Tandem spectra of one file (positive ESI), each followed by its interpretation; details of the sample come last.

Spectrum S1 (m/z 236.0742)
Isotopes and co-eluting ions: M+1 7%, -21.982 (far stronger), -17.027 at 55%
LARGE, over 30%: 219.047 [C12H11O2S+ (loss of NH3)]. MEDIUM, 5 to 30%: 141.000 [C6H5O2S+ (loss of C6H9N)] 217.874 217.896.
Best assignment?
Best ion formula, uncertain: C12H14NO2S+. (p = 0.76). Elutes at 14.1 min. Collision energy 30.

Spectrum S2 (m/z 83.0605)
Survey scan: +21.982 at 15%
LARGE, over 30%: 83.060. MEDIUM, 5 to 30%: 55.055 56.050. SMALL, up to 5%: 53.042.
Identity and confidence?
C4H7N2+; most likely C4H6N2 as [M+H]+. No structure assigned. Elutes at 14.1 min. Collision energy 30.

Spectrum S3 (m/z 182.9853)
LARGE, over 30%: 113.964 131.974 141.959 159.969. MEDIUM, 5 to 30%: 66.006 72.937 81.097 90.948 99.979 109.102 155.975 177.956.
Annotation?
Likely inorganic or metal-containing ion. (p = 0.80). Elutes at 14.1 min. Collision energy 30.

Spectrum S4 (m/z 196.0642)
LARGE, over 30%: 81.070 [C6H9+] 84.044 [C4H6NO+] 95.086 196.065 [C6H14NO4S+ precursor].
Which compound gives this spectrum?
Likely MES, O=S(=O)(O)CCN1CCOCC1 (C6H13NO4S, [M+H]+). This scan alone may not settle the call. (p = 0.88) The spectrum may be mixed. Elutes at 14.1 min. Collision energy 30.
Structure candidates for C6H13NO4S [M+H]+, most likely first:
  MES, O=S(=O)(O)CCN1CCOCC1 0.88
  other 0.12

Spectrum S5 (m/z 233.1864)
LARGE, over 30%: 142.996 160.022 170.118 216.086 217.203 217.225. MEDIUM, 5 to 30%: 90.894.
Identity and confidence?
Best ion formula, uncertain: C11H25N2O3+. This scan alone may not settle the call. Some main peaks are unassigned, so the spectrum may be mixed. The spectrum may be mixed. Elutes at 14.1 min. Collision energy 30.

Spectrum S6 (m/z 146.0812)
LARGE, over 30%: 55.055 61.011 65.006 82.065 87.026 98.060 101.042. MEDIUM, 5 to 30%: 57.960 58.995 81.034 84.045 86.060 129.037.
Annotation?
Tentatively N-Isobutyrylglycine, CC(C)C(=O)NCC(=O)O or a related isomer (C6H11NO3, [M+H]+). The spectrum may be mixed. Elutes at 14.1 min. Collision energy 30.

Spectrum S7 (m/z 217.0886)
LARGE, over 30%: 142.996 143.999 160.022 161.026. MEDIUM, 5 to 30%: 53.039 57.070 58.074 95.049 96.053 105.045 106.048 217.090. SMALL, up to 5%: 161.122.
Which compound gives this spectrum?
Probably not a sample metabolite as such: magnesium adduct ion, MgC4H16N3O4Na+. (p = 0.55). Elutes at 14.1 min. Collision energy 30.

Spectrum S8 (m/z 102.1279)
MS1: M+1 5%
LARGE, over 30%: 102.128 [C6H16N+ precursor]. MEDIUM, 5 to 30%: 56.050 58.066 [C3H8N+ (loss of C3H8)] 74.096 [C4H12N+ (loss of C2H4)]. SMALL, up to 5%: 60.045 66.933 72.081 [C4H10N+ (loss of C2H6)] 74.060 85.028 87.107.
Which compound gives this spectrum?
C6H16N+; most likely C6H15N as [M+H]+. No structure assigned. Class: Organonitrogen compounds. (p = 0.89). Elutes at 14.1 min. Collision energy 30.
Structure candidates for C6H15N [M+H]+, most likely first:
  Triethylamine, CCN(CC)CC 0.44
  other 0.56

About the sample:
Organism: Arabidopsis thaliana
Instrument: Thermo Q Exactive HF hybrid Orbitrap
Sample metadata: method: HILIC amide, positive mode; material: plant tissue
Study: Arabidopsis Nit1 knockout metabolomics
